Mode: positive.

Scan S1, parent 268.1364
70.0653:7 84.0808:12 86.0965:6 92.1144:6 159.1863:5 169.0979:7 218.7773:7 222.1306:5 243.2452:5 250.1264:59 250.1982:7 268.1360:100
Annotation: Best ion formula, uncertain: C14H22NO2S+. Observed at 3.5 min.
Peak formulas, by exact mass: 70.0653 C4H8N+; 84.0808 C5H10N+; 86.0965 C5H12N+; 222.1306 C13H20NS+ loss of CH2O2; 250.1264 C14H20NOS+ loss of H2O; 268.1360 C14H22NO2S+ precursor

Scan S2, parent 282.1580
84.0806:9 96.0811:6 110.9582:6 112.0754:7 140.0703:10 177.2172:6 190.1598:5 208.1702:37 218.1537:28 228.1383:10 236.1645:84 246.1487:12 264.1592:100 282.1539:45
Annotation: Best ion formula, uncertain: C15H21N3NaO+. Another ion of the same compound would help confirm this. Much of the strong signal is not assigned to this ion. Observed at 3.1 min.

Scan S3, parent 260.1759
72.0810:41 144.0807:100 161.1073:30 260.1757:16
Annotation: Ion C15H22N3O+, likely [M+H]+ of C15H21N3O; structure open. Observed at 3.1 min.
Peak formulas, by exact mass: 72.0810 C4H10N+; 144.0807 C10H10N+; 161.1073 C10H13N2+ loss of C5H9NO; 260.1757 C15H22N3O+ precursor
Ranked candidates for C15H21N3O [M+H]+: N-[2-(1H-indol-3-yl)ethyl]-2-(propan-2-ylamino)acetamide, CC(C)NCC(=O)NCCc1c[nH]c2ccccc12 (7%); 1-tert-butyl-3-[2-(1H-indol-3-yl)ethyl]urea, CC(C)(C)NC(=O)NCCc1c[nH]c2ccccc12 (3%); 2-amino-N-[2-(1H-indol-3-yl)ethyl]-3-methylbutanamide, CC(C)C(N)C(=O)NCCc1c[nH]c2ccccc12 (in silico) (3%); not listed (87%)

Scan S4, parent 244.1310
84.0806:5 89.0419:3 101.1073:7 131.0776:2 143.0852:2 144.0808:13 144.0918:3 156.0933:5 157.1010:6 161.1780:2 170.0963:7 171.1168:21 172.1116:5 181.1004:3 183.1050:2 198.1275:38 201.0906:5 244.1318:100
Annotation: The ion is C13H19NNaO2+. Another ion of the same compound would help confirm this. Observed at 3.5 min.
Peak formulas, by exact mass: 84.0806 C5H10N+; 143.0852 C11H11+; 144.0808 C10H10N+; 156.0933 C12H12+•; 157.1010 C12H13+ loss of CH6NNaO2; 170.0963 C12H12N+ loss of CH7NaO2; 171.1168 C13H15+ loss of H4NNaO2; 172.1116 C12H14N+ loss of CH5NaO2; 244.1318 C13H19NNaO2+ precursor

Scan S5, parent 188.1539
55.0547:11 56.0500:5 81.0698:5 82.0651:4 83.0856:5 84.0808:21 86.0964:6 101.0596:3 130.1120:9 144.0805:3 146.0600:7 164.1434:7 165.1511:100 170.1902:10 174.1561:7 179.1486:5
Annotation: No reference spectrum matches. Formula: undetermined. Observed at 3.3 min.

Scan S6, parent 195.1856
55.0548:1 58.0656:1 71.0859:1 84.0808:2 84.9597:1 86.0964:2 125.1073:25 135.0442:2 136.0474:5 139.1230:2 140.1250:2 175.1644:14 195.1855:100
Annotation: Best ion formula, uncertain: C12H23N2+. Observed at 3.4 min.
Peak formulas, by exact mass: 58.0656 C3H8N+; 84.0808 C5H10N+; 86.0964 C5H12N+; 125.1073 C7H13N2+ loss of C5H10; 139.1230 C8H15N2+ loss of C4H8; 195.1855 C12H23N2+ precursor

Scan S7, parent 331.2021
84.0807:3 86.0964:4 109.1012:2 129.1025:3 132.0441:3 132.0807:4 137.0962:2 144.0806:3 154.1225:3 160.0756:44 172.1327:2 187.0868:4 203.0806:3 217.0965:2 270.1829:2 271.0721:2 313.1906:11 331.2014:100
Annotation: Best ion formula, uncertain: C19H27N2O3+. Observed at 3.1 min.
Peak formulas, by exact mass: 84.0807 C5H10N+; 86.0964 C5H12N+; 109.1012 C8H13+; 129.1025 C6H13N2O+; 132.0441 C8H6NO+; 132.0807 C9H10N+; 137.0962 C9H13O+; 144.0806 C10H10N+; 154.1225 C9H16NO+; 160.0756 C10H10NO+; 172.1327 C9H18NO2+; 187.0868 C11H11N2O+; 203.0806 C11H11N2O2+; 217.0965 C12H13N2O2+; 313.1906 C19H25N2O2+ loss of H2O; 331.2014 C19H27N2O3+ precursor

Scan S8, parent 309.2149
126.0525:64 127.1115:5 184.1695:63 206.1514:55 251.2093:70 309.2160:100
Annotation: Likely carboxymethyl-dimethyl-[3-(octanoylamino)propyl]azanium, CCCCCCCC(=O)NCCC[N+](C)(C)CC(=O)[O-] (C15H30N2O3, [M+Na]+). Class: Carboxylic acids and derivatives. Observed at 3.4 min.
Peak formulas, by exact mass: 126.0525 C4H9NNaO2+; 127.1115 C8H15O+ (*C(=O)CCCCCCC); 184.1695 C11H22NO+ (*CCCNC(=O)CCCCCCC); 206.1514 C11H21NNaO+; 251.2093 C13H28N2NaO+ (*[N+](C)(C)CCCNC(=O)CCCCCCC); 309.2160 C15H30N2NaO3+ precursor
Ranked candidates for C15H30N2O3 [M+Na]+: carboxymethyl-dimethyl-[3-(octanoylamino)propyl]azanium, CCCCCCCC(=O)NCCC[N+](C)(C)CC(=O)[O-] (71%); not listed (29%)

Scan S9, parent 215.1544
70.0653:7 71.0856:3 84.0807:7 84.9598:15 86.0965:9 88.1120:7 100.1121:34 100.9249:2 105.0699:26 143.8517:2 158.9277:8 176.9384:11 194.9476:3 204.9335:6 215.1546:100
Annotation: Ion C14H19N2+, likely [M+H]+ of C14H18N2; structure open. Observed at 3.2 min.
Peak formulas, by exact mass: 70.0653 C4H8N+; 71.0856 C5H11+; 84.0807 C5H10N+; 86.0965 C5H12N+; 88.1120 C5H14N+; 100.1121 C6H14N+; 105.0699 C8H9+; 215.1546 C14H19N2+ precursor

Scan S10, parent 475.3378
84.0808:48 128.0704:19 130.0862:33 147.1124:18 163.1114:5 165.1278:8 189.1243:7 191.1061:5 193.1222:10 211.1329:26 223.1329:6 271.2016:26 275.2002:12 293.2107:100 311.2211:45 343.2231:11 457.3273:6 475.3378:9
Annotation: Best ion formula, uncertain: C24H47N2O7+. Observed at 3.5 min.
Peak formulas, by exact mass: 84.0808 C5H10N+; 128.0704 C6H10NO2+; 130.0862 C6H12NO2+; 147.1124 C6H15N2O2+; 163.1114 C11H15O+; 165.1278 C11H17O+; 191.1061 C12H15O2+; 193.1222 C12H17O2+; 211.1329 C12H19O3+; 223.1329 C13H19O3+; 271.2016 C14H27N2O3+; 311.2211 C18H31O4+; 343.2231 C17H31N2O5+; 457.3273 C24H45N2O6+ loss of H2O; 475.3378 C24H47N2O7+ precursor

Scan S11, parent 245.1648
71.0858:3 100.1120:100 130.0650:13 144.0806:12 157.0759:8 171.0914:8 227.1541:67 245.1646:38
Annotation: Tentatively 1-(1H-indol-3-yl)-2-(3-methylbutylamino)ethanone, CC(C)CCNCC(=O)c1c[nH]c2ccccc12 or a related isomer (C15H20N2O, [M+H]+). Observed at 3.5 min.
Peak formulas, by exact mass: 100.1120 C6H14N+; 130.0650 C9H8N+; 144.0806 C10H10N+; 157.0759 C10H9N2+ loss of C5H12O; 171.0914 C11H11N2+ loss of C4H10O; 227.1541 C15H19N2+ loss of H2O; 245.1646 C15H21N2O+ precursor
Ranked candidates for C15H20N2O [M+H]+: 1-(1H-indol-3-yl)-2-(3-methylbutylamino)ethanone, CC(C)CCNCC(=O)c1c[nH]c2ccccc12 (38%); 1-(1H-indol-3-yl)-2-(pentylamino)ethanone, CCCCCNCC(=O)c1c[nH]c2ccccc12 (19%); not listed (43%)

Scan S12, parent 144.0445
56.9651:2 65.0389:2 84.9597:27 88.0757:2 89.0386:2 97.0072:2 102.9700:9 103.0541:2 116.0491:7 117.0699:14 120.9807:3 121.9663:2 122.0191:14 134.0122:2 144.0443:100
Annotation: The ion is C9H6NO+. Observed at 3.1 min.

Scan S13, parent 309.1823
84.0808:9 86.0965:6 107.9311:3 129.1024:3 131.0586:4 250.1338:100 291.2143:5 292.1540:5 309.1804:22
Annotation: Ion C17H21N6+, likely [M+H]+ of C17H20N6; structure open. Observed at 3.3 min.
Peak formulas, by exact mass: 84.0808 C5H10N+; 86.0965 C5H12N+; 250.1338 C16H16N3+ loss of CH5N3; 309.1804 C17H21N6+ precursor

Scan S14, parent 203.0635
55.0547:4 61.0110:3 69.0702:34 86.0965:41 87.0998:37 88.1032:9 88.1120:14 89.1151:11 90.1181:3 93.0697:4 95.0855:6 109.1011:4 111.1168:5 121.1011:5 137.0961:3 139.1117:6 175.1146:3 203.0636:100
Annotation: Best ion formula, uncertain: C11H11N2S+. This scan alone may not settle the call. Observed at 3.2 min.

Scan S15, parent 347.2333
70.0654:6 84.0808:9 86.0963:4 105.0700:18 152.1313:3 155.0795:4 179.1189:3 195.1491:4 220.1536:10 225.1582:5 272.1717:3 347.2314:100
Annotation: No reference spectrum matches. Formula: undetermined. Small ions: 105.0700 C8H9+, 86.0963 C5H12N+, 84.0808 C5H10N+, 70.0654 C4H8N+. Observed at 3.5 min.

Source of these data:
Source given for the study: environmental samples
Mass spectrometer: Q Exactive
Sample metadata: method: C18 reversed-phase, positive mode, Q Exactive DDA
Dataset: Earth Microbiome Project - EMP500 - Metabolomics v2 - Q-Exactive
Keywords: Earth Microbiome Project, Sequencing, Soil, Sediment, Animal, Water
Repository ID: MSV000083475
